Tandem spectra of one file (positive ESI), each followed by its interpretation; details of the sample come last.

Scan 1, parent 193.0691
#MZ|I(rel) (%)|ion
68.996|48|C3HO2+
83.048|16|C5H7O+
87.006|19|C3H3O3+
95.047|7|C6H7O+
111.006|100|C5H3O3+
111.042|9|C6H7O2+
112.010|5|
129.017|17|C5H5O4+
139.001|51|
-> Ion C7H13O6+, likely [M+H]+ of C7H12O6; structure open. Eluted at 18 s.
Structure candidates for C7H12O6 [M+H]+, most likely first: Quinic acid, O=C(O)C1(O)CC(O)C(O)C(O)C1 0.16 | 3-hydroxy-3-(2-hydroxyethyl)pentanedioic acid, O=C(O)CC(O)(CCO)CC(=O)O 0.03 | not listed 0.81

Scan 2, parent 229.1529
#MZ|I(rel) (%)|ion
70.064|12|C4H8N+
96.079|5|C6H10N+
114.053|9|C5H8NO2+
124.076|4|C7H10NO+
142.085|100|C7H12NO2+
143.089|5|
167.072|6|
229.152|75|C11H21N2O3+ (precursor)
-> [M]+ of C11H21N2O3; best candidate, uncertain: Tmap, CC(C(=O)N1CCCC1C(=O)[O-])[N+](C)(C)C. Eluted at 24 s.
Structure candidates, most likely first: Tmap, CC(C(=O)N1CCCC1C(=O)[O-])[N+](C)(C)C as [M]+ 0.67 | C[N+](C)(C)CCC(=O)N1CCCC1C(=O)O as [M]+ (in silico) 0.03 | not listed 0.30

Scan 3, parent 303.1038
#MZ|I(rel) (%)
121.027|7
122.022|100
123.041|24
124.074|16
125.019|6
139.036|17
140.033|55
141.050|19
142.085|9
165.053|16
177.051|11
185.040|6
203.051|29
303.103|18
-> Composition C11H20NaO8+; not identified further. This scan alone may not settle the call. Eluted at 27 s.

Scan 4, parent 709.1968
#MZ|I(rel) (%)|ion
111.041|13|
129.054|11|C6H9O3+
139.036|31|C7H7O3+
157.048|33|C7H9O4+
163.037|100|C9H7O3+
175.058|14|C7H11O5+
269.079|15|C16H13O4+
295.060|46|
296.061|15|
297.073|43|C17H13O5+
313.069|9|C17H13O6+
325.070|21|C18H13O6+
326.071|9|
365.085|19|C17H17O9+
-> Ion formula probably C32H37O18+. This scan alone may not settle the call. Eluted at 115 s.

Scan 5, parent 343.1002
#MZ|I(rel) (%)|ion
135.043|13|C8H7O2+
145.027|22|C9H5O2+
163.037|100|C9H7O3+
164.040|8|
181.048|8|C9H9O4+
-> [M+H]+ of C15H18O9; a weak lead is Caffeic acid hexoside, O=C(C=Cc1ccc(O)c(O)c1)OC1OC(CO)C(O)C(O)C1O or something close to it. Likely class: Cinnamic acids and derivatives. Eluted at 116 s.
Structure candidates for C15H18O9 [M+H]+, most likely first: Caffeic acid hexoside, O=C(C=Cc1ccc(O)c(O)c1)OC1OC(CO)C(O)C(O)C1O 0.60 | Caffeic acid 3-glucoside, O=C(O)C=Cc1ccc(O)c(OC2OC(CO)C(O)C(O)C2O)c1 0.04 | not listed 0.36

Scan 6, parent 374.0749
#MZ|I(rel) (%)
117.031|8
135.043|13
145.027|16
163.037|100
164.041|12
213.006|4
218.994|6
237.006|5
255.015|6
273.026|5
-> Unassigned. Eluted at 137 s.

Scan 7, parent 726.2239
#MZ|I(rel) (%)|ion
163.037|100|C9H7O3+
164.040|9|
355.101|12|C16H19O9+
374.073|10|
377.083|89|C18H17O9+
585.110|5|
-> [2M+NH4]+ of C16H18O9; best candidate, uncertain: Chlorogenic Acid, O=C(C=Cc1ccc(O)c(O)c1)OC1CC(O)(C(=O)O)CC(O)C1O. This ion alone may not settle the call. Eluted at 145 s.

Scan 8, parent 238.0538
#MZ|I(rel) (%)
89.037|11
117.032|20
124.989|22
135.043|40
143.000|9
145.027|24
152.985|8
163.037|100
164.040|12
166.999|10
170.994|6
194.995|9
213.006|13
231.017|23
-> Probably not a sample metabolite as such: calcium adduct ion, CaC7H18O4S+. Eluted at 155 s.

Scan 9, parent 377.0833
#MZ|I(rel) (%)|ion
117.031|6|C6H6NaO+
135.040|8|C6H8NaO2+
145.026|8|
149.054|5|C7H10NaO2+
163.037|29|C9H7O3+ caffeoyl acylium
164.040|8|
179.029|8|C7H8NaO4+
185.017|11|
197.040|9|C7H10NaO5+
203.028|5|C9H8NaO4+
215.053|37|C9H11O6+
331.074|4|C15H16NaO7+
359.073|13|
377.083|100|C16H18NaO9+ (precursor)
-> Likely Chlorogenic Acid, O=C(C=Cc1ccc(O)c(O)c1)OC1CC(O)(C(=O)O)CC(O)C1O (C16H18O9, [M+Na]+). Eluted at 166 s.
Structure candidates for C16H18O9 [M+Na]+, most likely first: Chlorogenic Acid, O=C(C=Cc1ccc(O)c(O)c1)OC1CC(O)(C(=O)O)CC(O)C1O 0.72 | Cryptochlorogenic acid, O=C(C=Cc1ccc(O)c(O)c1)OC1C(O)CC(O)(C(=O)O)CC1O 0.05 | 1-Caffeoylquinic acid, O=C(C=Cc1ccc(O)c(O)c1)OC1(C(=O)O)CC(O)C(O)C(O)C1 0.03 | not listed 0.20

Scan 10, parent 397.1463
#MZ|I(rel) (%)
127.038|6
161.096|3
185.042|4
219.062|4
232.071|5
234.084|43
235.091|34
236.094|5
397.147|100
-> Losses from the precursor: C6H10O5 to 235.091. Eluted at 177 s.

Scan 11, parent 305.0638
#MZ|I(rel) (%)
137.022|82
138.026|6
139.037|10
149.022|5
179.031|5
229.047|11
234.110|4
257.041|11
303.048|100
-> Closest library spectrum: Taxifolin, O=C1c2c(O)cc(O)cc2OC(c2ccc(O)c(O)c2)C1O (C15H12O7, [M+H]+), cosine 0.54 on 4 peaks; too weak to name it. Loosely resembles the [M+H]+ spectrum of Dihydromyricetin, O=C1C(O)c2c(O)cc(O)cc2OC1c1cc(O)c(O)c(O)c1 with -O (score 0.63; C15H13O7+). Eluted at 186 s.

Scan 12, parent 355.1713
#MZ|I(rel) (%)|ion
107.049|2|C7H7O+
158.994|3|
163.037|15|C9H7O3+
164.039|3|
203.050|3|C6H12NaO6+
209.078|3|C9H14NaO4+
251.094|2|
355.172|100|C16H28NaO7+ (precursor)
-> Ion formula probably C16H28NaO7+. This scan alone may not settle the call. Eluted at 214 s.
Structure candidates for C16H28O7 [M+Na]+, most likely first: C=CC(C)(CCC=C(C)CO)OC1OC(CO)C(O)C(O)C1O 0.09 | C=CC(C)(O)CC=CC(C)(C)OC1OC(CO)C(O)C(O)C1O 0.05 | CC(C)=CCCC(C)=CC(O)OC1OC(CO)C(O)C(O)C1O 0.05 | C=CC(C)(CCC(O)C(=C)C)OC1OC(CO)C(O)C(O)C1O 0.04 | not listed 0.77

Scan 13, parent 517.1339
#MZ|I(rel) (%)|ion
181.047|5|C9H9O4+
271.109|4|C20H15O+
317.063|31|C16H13O7+
340.053|5|
355.079|100|C19H15O7+
356.082|21|
357.085|5|
515.208|10|
-> Ion formula probably C25H25O12+. Eluted at 220 s.
Structure candidates for C25H25O12 [M]+, most likely first: COc1cc(-c2[o+]c3cc(O)cc4c3c(c2OC2OC(CO)C(O)C(O)C2O)C=CO4)cc(OC)c1O 0.40 | not listed 0.60

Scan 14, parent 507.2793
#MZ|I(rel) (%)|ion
95.085|6|C7H11+
97.027|7|C5H5O2+
99.079|5|C6H11O+
107.083|8|C8H11+
121.100|12|C9H13+
135.116|9|C10H15+
177.162|100|C13H21+
178.166|8|
195.172|15|C13H23O+
209.153|8|C13H21O2+
210.156|6|
213.183|12|C13H25O2+
301.069|5|
333.056|6|
-> Ion C24H43O11+, likely [M+H]+ of C24H42O11; structure open. Eluted at 232 s.

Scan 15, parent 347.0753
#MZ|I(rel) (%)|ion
137.058|16|C8H9O2+
181.048|9|C9H9O4+
213.051|8|C13H9O3+
241.049|12|C14H9O4+
257.041|7|C14H9O5+
268.033|8|
269.044|28|C15H9O5+
297.038|16|C16H9O6+
298.047|10|
299.020|8|
301.070|18|
314.037|7|
329.064|100|C17H13O7+
330.065|13|
-> Ion C17H15O8+, likely [M+H]+ of C17H14O8; structure open. Eluted at 234 s.

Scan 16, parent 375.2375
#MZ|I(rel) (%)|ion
95.085|10|C7H11+
97.098|6|
99.080|12|C6H11O+
107.084|14|C8H11+
109.099|10|C8H13+
121.099|32|C9H13+
135.116|21|C10H15+
137.131|10|C10H17+
149.131|7|C11H17+
177.162|100|C13H21+
178.166|13|
195.173|21|C13H23O+
211.171|7|
224.071|12|
-> [M+H]+ of C19H34O7; a weak lead is Tsangane L 3-glucoside, CC1=C(CCC(C)O)C(C)(C)CC(OC2OC(CO)C(O)C(O)C2O)C1 or something close to it. Eluted at 236 s.
Structure candidates for C19H34O7 [M+H]+, most likely first: Tsangane L 3-glucoside, CC1=C(CCC(C)O)C(C)(C)CC(OC2OC(CO)C(O)C(O)C2O)C1 0.33 | CC1=C(CCC(C)OC2OC(CO)C(O)C(O)C2O)C(C)(C)CC(O)C1 0.12 | not listed 0.55

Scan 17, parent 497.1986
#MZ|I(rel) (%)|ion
109.100|3|C8H13+
123.115|2|C9H15+
133.099|4|
147.043|4|C9H7O2+
163.037|6|C9H7O3+
167.069|2|C9H11O3+
191.032|4|C10H7O4+
263.240|2|
281.245|2|C18H33O2+
335.145|4|
363.091|3|C14H19O11+
365.104|3|
495.253|3|
497.199|100|C22H34NaO11+ (precursor)
-> Ion C22H34NaO11+, likely [M+Na]+ of C22H34O11; structure open. This scan alone may not settle the call. Eluted at 248 s.

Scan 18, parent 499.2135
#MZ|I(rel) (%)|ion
119.047|11|C8H7O+
145.027|4|C9H5O2+
147.042|100|C9H7O2+
148.045|8|
163.037|48|C9H7O3+
499.214|4|C22H36NaO11+ (precursor)
-> Ion formula probably C22H36NaO11+. This ion alone may not settle the call. Eluted at 253 s.

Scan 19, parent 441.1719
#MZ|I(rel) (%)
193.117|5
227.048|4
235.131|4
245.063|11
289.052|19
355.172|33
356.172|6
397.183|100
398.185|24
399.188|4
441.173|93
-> Ion C19H30NaO10+, likely [M+Na]+ of C19H30O10; structure open. Eluted at 257 s.

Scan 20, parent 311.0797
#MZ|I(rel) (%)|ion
92.048|19|C6H6N+
108.043|37|C6H6NO+
127.048|4|C5H7N2O2+
154.060|10|C6H8N3O2+
155.067|7|
156.010|34|C6H6NO2S+
156.075|100|C6H10N3O2+
157.078|6|
173.056|9|
218.021|9|C6H8N3O4S+
230.079|5|
245.102|9|C12H13N4O2+
311.079|15|C12H15N4O4S+ (precursor)
-> Likely Sulfadimethoxine, COc1cc(NS(=O)(=O)c2ccc(N)cc2)nc(OC)n1 (C12H14N4O4S, [M+H]+). Likely class: Benzene and substituted derivatives. Eluted at 261 s.
Structure candidates for C12H14N4O4S [M+H]+, most likely first: Sulfadimethoxine, COc1cc(NS(=O)(=O)c2ccc(N)cc2)nc(OC)n1 0.79 | sulphamoprine, COc1cc(OC)nc(NS(=O)(=O)c2ccc(N)cc2)n1 0.09 | Sulfadoxine, COc1ncnc(NS(=O)(=O)c2ccc(N)cc2)c1OC 0.05 | not listed 0.07

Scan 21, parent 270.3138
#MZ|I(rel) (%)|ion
102.126|4|C6H16N+
123.078|2|
184.205|2|C12H26N+
186.220|34|C12H28N+
187.224|5|
270.314|100|C18H40N+ (precursor)
-> Composition C18H40N+; not identified further. This scan alone may not settle the call. Eluted at 404 s.

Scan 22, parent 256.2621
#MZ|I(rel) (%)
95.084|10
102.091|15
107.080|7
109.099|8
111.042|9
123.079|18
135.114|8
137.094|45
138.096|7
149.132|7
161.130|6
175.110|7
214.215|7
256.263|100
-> Composition C16H34NO+; not identified further. This scan alone may not settle the call. Eluted at 494 s.

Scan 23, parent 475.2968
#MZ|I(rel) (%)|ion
123.040|6|
137.056|6|
197.077|6|
251.045|100|
252.050|15|
307.107|96|C16H20O4P+
308.111|18|
363.171|96|C20H28O4P+
364.175|20|
419.233|7|C24H36O4P+
-> Ion C28H44O4P+, likely [M+H]+ of C28H43O4P; structure open. Likely class: Organic phosphoric acids and derivatives. Eluted at 499 s.
Structure candidates for C28H43O4P [M+H]+, most likely first: bis(2,4-ditert-butylphenyl) hydrogen phosphate, CC(C)(C)c1ccc(OP(=O)(O)Oc2ccc(C(C)(C)C)cc2C(C)(C)C)c(C(C)(C)C)c1 0.30 | bis(2,6-ditert-butylphenyl) hydrogen phosphate, CC(C)(C)c1cccc(C(C)(C)C)c1OP(=O)(O)Oc1c(C(C)(C)C)cccc1C(C)(C)C 0.07 | CC(C)(C)CC(C)(C)c1ccc(OP(=O)(O)Oc2ccc(C(C)(C)CC(C)(C)C)cc2)cc1 0.04 | bis(3,5-ditert-butylphenyl) hydrogen phosphate, CC(C)(C)c1cc(OP(=O)(O)Oc2cc(C(C)(C)C)cc(C(C)(C)C)c2)cc(C(C)(C)C)c1 0.03 | not listed 0.56

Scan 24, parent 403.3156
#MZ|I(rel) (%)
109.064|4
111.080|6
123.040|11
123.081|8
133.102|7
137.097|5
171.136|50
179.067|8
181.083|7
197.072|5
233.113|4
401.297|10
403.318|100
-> Small ions: 123.081 C8H11O+. Candidate ion formulas, none certain: C21H43N2O5+ (score 0.34, explains 74%); C26H43O3+ (score 0.14, explains 62%). Eluted at 512 s.

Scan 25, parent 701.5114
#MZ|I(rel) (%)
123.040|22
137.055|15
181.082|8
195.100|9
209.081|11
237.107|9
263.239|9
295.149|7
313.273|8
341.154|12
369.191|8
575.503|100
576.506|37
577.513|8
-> Ion formula probably C39H74O8P+. Eluted at 541 s.

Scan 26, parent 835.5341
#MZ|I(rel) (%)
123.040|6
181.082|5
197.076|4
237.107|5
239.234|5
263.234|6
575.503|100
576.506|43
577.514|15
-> Composition C43H80O13P+; not identified further. Eluted at 554 s.

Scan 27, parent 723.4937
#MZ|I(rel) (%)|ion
123.040|24|
148.996|100|
181.082|18|
197.076|33|
467.252|20|C25H40O6P+
549.490|40|
550.492|21|
575.497|31|C37H67O4+
597.487|92|C39H65O4+
598.491|44|
599.499|57|C39H67O4+
600.504|20|
601.518|19|
723.494|88|C41H72O8P+ (precursor)
-> Ion C41H72O8P+, likely [M+H]+ of C41H71O8P; structure open. This scan alone may not settle the call. Eluted at 560 s.
Structure candidates for C41H71O8P [M+H]+, most likely first: CCC=CCC=CCC=CCCCCCCCC(=O)OC(COC(=O)CCCCCCCC=CCC=CCCCCC)COP(=O)(O)OCC 0.39 | CCC=CCC=CCC=CCCCCCCCCCC(=O)OC(COC(=O)CCCCCCCC=CCC=CCCC)COP(=O)(O)OCC 0.04 | not listed 0.57

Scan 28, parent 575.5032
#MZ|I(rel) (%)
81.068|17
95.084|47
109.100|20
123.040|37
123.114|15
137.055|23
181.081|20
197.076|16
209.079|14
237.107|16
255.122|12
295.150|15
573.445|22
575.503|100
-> Small ions: 109.100 C8H13+. Eluted at 574 s.

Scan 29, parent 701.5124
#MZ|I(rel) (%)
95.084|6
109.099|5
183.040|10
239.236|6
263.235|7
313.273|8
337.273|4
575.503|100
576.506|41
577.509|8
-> Composition C39H74O8P+; not identified further. Eluted at 591 s.

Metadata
Source given for the study: food metagenome
MS platform: maXis
Study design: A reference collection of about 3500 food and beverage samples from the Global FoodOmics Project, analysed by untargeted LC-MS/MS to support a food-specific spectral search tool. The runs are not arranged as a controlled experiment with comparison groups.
Extract: ethanol
Material: food and beverage
Method: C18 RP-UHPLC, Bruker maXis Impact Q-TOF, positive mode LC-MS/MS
Study: Global Foodomics dataset 3500
